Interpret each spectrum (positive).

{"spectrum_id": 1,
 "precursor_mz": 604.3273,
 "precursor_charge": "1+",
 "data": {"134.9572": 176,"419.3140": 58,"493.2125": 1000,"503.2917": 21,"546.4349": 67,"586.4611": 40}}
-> Composition C36H46NO7+; not identified further. This scan alone may not settle the call. tR 10.4 min.

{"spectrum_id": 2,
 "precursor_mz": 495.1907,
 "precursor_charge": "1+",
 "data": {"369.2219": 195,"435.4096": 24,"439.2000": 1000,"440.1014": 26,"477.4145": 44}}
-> No annotation. tR 10.1 min.

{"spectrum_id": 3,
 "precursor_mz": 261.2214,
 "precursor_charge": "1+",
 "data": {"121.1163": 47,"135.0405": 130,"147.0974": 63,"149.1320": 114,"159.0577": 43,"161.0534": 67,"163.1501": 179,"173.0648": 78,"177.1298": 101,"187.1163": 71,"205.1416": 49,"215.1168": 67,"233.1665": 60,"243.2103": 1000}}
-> Tentative composition C18H29O+. tR 10.4 min.
Structure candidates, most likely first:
CC12CCC3C4CCC(O)CC4CCC3C1CCC2O as [M+H-H2O]+ (0.15)
CC(=O)C1=CC=C2C(C1C)C(C)(C)C(C)CC2(C)C as [M+H]+ (0.04)
not listed (0.81)
Assigned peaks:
149.1320 = C11H17+
243.2103 = C18H27+

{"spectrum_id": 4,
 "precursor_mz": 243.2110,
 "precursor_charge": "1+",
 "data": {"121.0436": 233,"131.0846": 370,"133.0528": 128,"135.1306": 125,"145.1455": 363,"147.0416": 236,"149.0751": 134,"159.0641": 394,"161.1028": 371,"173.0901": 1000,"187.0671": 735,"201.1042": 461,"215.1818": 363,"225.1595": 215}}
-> Tentative composition C18H27+. This scan alone may not settle the call. Much of the strong signal is not assigned to this ion. tR 10.6 min.

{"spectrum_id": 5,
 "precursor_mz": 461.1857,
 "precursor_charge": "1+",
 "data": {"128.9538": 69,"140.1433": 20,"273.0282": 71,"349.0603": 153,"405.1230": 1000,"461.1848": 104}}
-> Mass differences fit C4H8 to 405.1230. tR 10.5 min.

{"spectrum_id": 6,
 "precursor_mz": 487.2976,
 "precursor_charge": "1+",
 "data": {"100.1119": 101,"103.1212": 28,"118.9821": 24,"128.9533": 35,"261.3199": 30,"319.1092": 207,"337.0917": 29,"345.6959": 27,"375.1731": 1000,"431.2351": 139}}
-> Tentatively CC(C)(C)c1cc2c(c(C(C)(C)C)c1)OP(=O)(O)Oc1c(cc(C(C)(C)C)cc1C(C)(C)C)C2 (C29H43O4P, [M+H]+). tR 9.9 min.
Structure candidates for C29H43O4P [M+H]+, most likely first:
CC(C)(C)c1cc2c(c(C(C)(C)C)c1)OP(=O)(O)Oc1c(cc(C(C)(C)C)cc1C(C)(C)C)C2 (0.51)
CC(C)(C)c1ccc2c(C(C)(C)C)c1Cc1c(C(C)(C)C)ccc(c1C(C)(C)C)OP(=O)(O)O2 (0.04)
COP1(=O)Oc2c(cc(C(C)(C)C)cc2C(C)(C)C)-c2cc(C(C)(C)C)cc(C(C)(C)C)c2O1 (0.04)
CC(C)(C)c1cc2c(c(C(C)(C)C)c1)Cc1c(cc(C(C)(C)C)cc1C(C)(C)C)OP(=O)(O)O2 (0.04)
not listed (0.37)
Assigned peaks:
319.1092 = C17H20O4P+
375.1731 = C21H28O4P+
431.2351 = C25H36O4P+

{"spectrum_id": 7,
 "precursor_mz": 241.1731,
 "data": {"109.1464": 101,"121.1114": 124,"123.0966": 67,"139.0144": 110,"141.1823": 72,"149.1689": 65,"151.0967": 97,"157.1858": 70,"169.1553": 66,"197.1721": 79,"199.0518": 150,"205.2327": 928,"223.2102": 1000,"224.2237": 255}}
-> Composition C13H25N2S+; not identified further. This scan alone may not settle the call. Much of the strong signal is not assigned to this ion. tR 10.1 min.

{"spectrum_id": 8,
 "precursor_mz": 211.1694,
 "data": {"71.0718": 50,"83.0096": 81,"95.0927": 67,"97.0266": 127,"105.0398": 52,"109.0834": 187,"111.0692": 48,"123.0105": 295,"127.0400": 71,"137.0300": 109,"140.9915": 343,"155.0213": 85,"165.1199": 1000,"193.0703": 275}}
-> Composition C13H23O2+; not identified further. This scan alone may not settle the call. Much of the strong signal is not assigned to this ion. tR 10.3 min.

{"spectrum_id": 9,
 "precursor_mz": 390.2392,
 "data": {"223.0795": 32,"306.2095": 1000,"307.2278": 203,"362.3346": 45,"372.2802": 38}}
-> Tentative composition C21H32N3O4+. This scan alone may not settle the call. tR 10.6 min.

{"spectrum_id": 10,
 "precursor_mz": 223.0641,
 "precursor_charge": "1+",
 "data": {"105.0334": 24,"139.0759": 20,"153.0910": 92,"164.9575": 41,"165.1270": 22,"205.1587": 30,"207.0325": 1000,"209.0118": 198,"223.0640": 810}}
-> Reads as siloxane background ion. tR 11.2 min.

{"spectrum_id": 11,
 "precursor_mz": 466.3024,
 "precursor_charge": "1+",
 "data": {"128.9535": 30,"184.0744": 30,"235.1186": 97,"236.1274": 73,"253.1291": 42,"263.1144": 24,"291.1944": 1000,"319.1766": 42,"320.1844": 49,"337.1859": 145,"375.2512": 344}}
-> Unknown. tR 11.1 min.

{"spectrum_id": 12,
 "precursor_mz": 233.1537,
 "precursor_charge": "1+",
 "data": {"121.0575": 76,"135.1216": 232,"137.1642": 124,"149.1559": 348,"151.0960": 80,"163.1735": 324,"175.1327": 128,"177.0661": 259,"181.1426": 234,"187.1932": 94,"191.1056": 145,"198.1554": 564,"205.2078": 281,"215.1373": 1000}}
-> Composition C15H21O2+; not identified further. This scan alone may not settle the call. Much of the strong signal is not assigned to this ion. tR 10.6 min.

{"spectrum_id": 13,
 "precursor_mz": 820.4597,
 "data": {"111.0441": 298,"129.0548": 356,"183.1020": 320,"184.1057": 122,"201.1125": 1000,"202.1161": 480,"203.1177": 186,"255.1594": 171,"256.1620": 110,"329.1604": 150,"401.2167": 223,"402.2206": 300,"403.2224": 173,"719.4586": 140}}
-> Tentative composition C40H68NO16+. The selected precursor is its M+2 isotope peak. tR 10.9 min.

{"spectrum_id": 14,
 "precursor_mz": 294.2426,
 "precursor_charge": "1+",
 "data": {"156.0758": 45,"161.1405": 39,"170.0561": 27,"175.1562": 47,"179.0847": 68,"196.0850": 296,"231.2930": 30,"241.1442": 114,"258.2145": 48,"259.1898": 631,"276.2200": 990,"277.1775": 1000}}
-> Tentative composition C18H32NO2+. This scan alone may not settle the call. Much of the strong signal is not assigned to this ion. tR 10.7 min.

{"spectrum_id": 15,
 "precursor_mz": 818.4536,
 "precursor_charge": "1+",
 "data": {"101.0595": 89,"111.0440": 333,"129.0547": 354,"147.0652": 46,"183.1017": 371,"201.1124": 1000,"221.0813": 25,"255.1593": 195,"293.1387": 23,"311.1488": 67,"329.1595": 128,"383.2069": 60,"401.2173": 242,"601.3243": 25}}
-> Tentatively O=C1CCCCC(=O)OCCCCOC(=O)CCCCC(=O)OCCCCOC(=O)CCCCC(=O)OCCCCOC(=O)CCCCC(=O)OCCCCO1 (C40H64O16, [M+NH4]+). tR 10.7 min.
Structure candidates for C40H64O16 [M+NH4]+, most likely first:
O=C1CCCCC(=O)OCCCCOC(=O)CCCCC(=O)OCCCCOC(=O)CCCCC(=O)OCCCCOC(=O)CCCCC(=O)OCCCCO1 (0.61)
not listed (0.39)
Assigned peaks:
101.0595 = C5H9O2+
111.0440 = C6H7O2+
129.0547 = C6H9O3+
147.0652 = C6H11O4+
183.1017 = C10H15O3+
201.1124 = C10H17O4+
255.1593 = C14H23O4+
311.1488 = C16H23O6+
329.1595 = C16H25O7+
383.2069 = C20H31O7+
401.2173 = C20H33O8+

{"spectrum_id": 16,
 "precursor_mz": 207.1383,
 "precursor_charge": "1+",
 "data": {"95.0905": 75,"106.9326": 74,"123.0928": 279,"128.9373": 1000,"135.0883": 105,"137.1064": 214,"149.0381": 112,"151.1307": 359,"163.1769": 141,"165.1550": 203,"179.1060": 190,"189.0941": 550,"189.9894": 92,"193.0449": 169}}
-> Composition C13H19O2+; not identified further. This scan alone may not settle the call. Much of the strong signal is not assigned to this ion. tR 11.1 min.

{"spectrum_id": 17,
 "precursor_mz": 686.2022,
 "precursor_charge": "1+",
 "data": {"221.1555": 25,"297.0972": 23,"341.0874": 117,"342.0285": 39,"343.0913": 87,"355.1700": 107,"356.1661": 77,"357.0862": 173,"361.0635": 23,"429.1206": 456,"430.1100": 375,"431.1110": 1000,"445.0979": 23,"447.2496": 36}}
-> Reads as siloxane background ion. This scan alone may not settle the call. tR 10.2 min.

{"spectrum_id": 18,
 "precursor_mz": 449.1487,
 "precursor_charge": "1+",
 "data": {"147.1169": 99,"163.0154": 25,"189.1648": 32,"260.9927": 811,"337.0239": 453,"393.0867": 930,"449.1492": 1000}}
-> Mass differences fit C4H8 to 393.0867. By mass alone: 147.1169 C11H15+. tR 11.3 min.

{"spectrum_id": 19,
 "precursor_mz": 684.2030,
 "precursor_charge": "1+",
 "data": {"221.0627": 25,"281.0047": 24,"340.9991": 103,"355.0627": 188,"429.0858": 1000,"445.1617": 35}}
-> Reads as siloxane background ion. This scan alone may not settle the call. tR 10.9 min.

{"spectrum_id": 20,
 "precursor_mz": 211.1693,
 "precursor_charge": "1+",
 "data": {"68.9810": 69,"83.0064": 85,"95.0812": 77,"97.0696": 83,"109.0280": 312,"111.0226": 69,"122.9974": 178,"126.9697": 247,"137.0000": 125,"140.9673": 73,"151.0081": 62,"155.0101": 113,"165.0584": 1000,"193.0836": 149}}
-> Composition C13H23O2+; not identified further. This scan alone may not settle the call. Much of the strong signal is not assigned to this ion. tR 11.3 min.

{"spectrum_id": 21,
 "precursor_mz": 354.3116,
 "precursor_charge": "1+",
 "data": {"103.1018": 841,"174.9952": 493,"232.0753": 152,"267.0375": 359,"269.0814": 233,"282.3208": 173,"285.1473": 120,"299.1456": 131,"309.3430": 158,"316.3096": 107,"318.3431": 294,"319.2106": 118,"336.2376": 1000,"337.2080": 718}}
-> Reads as siloxane background ion. This scan alone may not settle the call. tR 11.4 min.

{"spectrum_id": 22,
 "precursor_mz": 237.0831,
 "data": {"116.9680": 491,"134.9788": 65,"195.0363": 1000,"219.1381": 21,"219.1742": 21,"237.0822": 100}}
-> Probably not a sample metabolite as such: calcium adduct ion, CaC8H21O3S+. tR 10.4 min.

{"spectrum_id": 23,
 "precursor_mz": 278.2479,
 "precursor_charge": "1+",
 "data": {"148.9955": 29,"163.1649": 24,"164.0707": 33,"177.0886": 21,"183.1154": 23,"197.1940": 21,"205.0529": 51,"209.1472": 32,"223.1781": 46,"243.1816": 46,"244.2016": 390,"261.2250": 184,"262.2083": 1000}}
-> Composition C18H32NO+; not identified further. This scan alone may not settle the call. Much of the strong signal is not assigned to this ion. tR 10.8 min.

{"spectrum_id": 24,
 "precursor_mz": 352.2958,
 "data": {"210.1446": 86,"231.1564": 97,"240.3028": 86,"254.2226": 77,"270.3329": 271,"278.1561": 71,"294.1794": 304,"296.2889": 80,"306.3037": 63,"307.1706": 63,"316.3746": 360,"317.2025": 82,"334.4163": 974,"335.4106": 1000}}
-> Tentative composition C20H38N3O2+. This scan alone may not settle the call. Much of the strong signal is not assigned to this ion. tR 10.8 min.

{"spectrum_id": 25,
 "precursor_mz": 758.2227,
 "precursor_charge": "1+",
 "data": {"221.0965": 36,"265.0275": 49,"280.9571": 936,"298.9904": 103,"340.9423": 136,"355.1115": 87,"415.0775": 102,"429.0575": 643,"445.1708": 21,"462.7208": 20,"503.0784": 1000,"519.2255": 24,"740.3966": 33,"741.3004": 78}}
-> Reads as siloxane background ion. This scan alone may not settle the call. tR 11.1 min.

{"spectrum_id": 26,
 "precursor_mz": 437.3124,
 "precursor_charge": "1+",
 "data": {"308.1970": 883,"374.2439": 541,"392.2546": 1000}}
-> Tentative composition C23H41N4O4+. tR 10.0 min.
Assigned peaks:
308.1970 = C16H26N3O3+
374.2439 = C21H32N3O3+
392.2546 = C21H34N3O4+

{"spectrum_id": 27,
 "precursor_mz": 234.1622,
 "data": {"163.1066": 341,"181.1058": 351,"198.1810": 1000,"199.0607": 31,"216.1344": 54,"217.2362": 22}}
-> Tentative composition C12H25ClNO+. This scan alone may not settle the call. Much of the strong signal is not assigned to this ion. tR 10.3 min.

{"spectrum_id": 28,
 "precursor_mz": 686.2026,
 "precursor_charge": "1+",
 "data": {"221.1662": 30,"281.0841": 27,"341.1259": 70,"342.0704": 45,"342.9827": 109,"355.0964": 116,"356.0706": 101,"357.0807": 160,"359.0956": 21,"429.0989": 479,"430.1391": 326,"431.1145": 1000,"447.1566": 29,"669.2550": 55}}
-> Reads as siloxane background ion. This scan alone may not settle the call. tR 11.2 min.

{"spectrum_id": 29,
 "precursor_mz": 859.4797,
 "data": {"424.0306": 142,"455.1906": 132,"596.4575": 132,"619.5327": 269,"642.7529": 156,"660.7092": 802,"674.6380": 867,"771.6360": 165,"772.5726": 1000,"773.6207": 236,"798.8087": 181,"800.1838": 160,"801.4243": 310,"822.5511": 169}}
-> Tentative composition C42H71N2O16+. Another ion of the same compound would help confirm this. Much of the strong signal is not assigned to this ion. tR 10.9 min.

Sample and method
Sample origin: Homo sapiens
MS platform: LTQ Orbitrap Velos
Method: lipidomics, positive mode
Time: 18 hours
Material: Calu-3 2B4 cells
Treatment: MERS-CoV delta16 mutant infection
Dataset: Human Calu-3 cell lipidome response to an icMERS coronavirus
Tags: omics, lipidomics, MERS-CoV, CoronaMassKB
